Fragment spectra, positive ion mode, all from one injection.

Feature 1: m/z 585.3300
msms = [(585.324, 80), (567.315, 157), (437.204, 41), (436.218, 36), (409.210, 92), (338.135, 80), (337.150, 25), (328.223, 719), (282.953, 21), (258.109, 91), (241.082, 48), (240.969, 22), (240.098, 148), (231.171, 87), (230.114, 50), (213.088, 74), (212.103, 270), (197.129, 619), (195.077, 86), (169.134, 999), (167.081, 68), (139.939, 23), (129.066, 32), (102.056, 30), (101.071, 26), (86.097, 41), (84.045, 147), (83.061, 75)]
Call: Fragments with one fitting formula: 169.134 C9H17N2O+, 167.081 C8H11N2O2+, 84.045 C4H6NO+, 83.061 C4H7N2+. RT 131 s.

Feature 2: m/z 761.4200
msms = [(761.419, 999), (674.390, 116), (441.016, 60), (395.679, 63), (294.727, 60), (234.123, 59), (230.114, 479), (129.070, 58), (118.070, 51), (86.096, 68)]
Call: Best ion formula, uncertain: C34H58N8NaO10+. This ion alone may not settle the call. Estimated probability 0.74. RT 129 s.
Peak assignments: 761.419 precursor; 234.123 C12H16N3O2+; 230.114 C9H16N3O4+; 129.070 C10H9+; 86.096 C5H12N+

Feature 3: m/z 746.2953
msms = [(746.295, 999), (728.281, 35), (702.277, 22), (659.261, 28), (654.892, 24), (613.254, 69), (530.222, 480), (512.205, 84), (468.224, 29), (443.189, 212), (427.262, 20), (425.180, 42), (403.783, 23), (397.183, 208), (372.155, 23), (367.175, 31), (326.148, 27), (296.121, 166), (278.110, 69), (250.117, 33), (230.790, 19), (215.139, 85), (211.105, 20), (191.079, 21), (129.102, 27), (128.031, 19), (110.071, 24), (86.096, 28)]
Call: C31H45N7NaO13+; most likely C31H45N7O13 as [M+Na]+. No structure assigned. This ion alone may not settle the call. Estimated probability 0.84. RT 119 s.
Peak assignments: 746.295 precursor; 296.121 C11H19N3NaO5+; 250.117 C10H17N3NaO3+; 215.139 C10H19N2O3+; 211.105 C8H16N2NaO3+; 191.079 C8H12N2NaO2+; 129.102 C6H13N2O+; 110.071 C5H8N3+; 86.096 C5H12N+

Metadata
The study covers: Pseudomonas, Bacillus
Instrument: Q Exactive
Medium: LB
Time: 24 hours
Data set: Pseud Bac timecourse
MassIVE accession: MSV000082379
